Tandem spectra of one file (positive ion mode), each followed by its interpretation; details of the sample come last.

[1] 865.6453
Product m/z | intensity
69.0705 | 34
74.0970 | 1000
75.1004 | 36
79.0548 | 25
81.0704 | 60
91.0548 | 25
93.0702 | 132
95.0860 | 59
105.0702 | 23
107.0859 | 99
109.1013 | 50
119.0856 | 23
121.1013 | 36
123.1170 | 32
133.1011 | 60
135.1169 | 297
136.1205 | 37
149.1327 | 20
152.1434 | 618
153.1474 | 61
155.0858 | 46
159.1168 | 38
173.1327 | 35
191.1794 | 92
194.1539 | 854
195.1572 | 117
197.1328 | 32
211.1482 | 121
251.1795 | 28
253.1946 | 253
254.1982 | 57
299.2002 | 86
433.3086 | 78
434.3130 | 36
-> Small ions: 152.1434 C10H18N+, 93.0702 C7H9+, 74.0970 C4H12N+. It comes off at 723 s.

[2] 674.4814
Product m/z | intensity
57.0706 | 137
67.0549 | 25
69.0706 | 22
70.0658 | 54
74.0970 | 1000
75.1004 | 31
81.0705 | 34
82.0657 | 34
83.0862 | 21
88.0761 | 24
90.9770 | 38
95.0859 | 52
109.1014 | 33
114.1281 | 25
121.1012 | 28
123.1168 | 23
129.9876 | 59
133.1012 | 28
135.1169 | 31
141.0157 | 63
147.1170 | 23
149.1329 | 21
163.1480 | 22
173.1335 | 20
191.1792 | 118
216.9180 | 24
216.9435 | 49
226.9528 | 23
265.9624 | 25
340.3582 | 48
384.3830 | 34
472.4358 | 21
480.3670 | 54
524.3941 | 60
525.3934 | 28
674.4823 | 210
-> Ranked ion formulas (unconfirmed): C34H69NNaO10+ 0.10. Small ions: 95.0859 C7H11+, 74.0970 C4H12N+. It comes off at 724 s.

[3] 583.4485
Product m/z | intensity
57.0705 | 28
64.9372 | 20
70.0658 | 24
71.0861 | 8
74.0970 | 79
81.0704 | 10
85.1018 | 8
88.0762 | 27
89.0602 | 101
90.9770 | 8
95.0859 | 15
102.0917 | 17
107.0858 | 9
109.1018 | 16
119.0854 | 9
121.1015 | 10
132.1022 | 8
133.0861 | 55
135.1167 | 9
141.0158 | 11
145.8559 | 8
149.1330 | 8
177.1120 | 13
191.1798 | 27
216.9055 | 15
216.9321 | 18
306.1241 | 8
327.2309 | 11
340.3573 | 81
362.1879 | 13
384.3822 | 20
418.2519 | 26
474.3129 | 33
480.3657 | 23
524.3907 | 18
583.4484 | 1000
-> Small ions: 89.0602 C4H9O2+, 88.0762 C4H10NO+, 74.0970 C4H12N+. It comes off at 724 s.

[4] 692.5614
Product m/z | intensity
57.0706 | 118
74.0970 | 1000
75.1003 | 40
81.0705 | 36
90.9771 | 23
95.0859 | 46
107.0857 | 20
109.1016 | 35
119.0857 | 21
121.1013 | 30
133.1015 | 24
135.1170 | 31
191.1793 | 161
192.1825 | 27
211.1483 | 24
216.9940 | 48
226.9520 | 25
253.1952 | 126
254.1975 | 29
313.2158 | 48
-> Ranked ion formulas (unconfirmed): C45H74NO4+ 0.76. Small ions: 74.0970 C4H12N+. It comes off at 726 s.

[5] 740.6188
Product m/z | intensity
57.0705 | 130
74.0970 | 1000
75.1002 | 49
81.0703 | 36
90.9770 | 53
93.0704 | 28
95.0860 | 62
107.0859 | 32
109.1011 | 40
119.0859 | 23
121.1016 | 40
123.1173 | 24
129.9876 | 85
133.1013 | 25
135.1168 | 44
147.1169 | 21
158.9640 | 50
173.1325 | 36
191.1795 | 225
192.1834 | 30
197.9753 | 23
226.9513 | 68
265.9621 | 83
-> Ranked ion formulas (unconfirmed): C47H82NO5+ 0.75. Small ions: 95.0860 C7H11+, 74.0970 C4H12N+. It comes off at 728 s.

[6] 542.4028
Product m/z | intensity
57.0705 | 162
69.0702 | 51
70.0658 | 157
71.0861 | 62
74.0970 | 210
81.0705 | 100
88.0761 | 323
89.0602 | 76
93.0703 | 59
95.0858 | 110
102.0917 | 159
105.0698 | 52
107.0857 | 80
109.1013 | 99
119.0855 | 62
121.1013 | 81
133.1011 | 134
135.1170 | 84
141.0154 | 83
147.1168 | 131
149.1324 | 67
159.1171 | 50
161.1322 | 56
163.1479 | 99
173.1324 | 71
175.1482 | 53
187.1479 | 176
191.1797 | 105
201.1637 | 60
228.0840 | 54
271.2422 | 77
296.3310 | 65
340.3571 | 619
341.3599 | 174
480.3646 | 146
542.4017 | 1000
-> Small ions: 102.0917 C5H12NO+, 95.0858 C7H11+, 88.0761 C4H10NO+. It comes off at 728 s.

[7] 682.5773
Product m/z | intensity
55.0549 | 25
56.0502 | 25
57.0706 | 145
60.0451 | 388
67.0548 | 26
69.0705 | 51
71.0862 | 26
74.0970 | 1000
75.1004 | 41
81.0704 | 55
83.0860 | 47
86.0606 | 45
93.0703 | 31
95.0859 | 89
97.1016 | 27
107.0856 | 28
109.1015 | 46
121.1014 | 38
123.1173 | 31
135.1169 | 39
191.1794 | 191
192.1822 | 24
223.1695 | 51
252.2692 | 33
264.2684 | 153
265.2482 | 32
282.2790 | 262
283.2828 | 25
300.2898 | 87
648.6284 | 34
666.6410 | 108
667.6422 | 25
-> Small ions: 95.0859 C7H11+, 81.0704 C6H9+, 74.0970 C4H12N+. It comes off at 728 s.

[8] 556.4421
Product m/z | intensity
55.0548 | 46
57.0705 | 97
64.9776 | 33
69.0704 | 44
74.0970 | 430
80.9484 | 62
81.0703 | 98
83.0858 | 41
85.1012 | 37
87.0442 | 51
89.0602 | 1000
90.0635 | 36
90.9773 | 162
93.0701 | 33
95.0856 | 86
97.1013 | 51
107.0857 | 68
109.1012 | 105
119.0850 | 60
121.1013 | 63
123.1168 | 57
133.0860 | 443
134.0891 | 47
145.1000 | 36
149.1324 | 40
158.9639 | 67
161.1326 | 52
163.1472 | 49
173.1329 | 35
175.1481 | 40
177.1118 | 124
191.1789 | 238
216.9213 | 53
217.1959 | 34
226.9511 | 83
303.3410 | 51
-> Best ion formula, uncertain: C28H62NO9+. It comes off at 731 s.

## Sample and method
Source given for the study: environmental samples
Instrument: Q Exactive HF
Preparation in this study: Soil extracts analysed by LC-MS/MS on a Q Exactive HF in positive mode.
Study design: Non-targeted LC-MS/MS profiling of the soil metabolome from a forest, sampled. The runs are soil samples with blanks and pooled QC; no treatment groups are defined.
Method: positive mode LC-MS/MS, Q Exactive HF
Setting: forest
Material: forest soil
Title: Tuebingen Forest Soil Meta-Metabolome
Keywords: Soil, Meta-Metabolome
Accession: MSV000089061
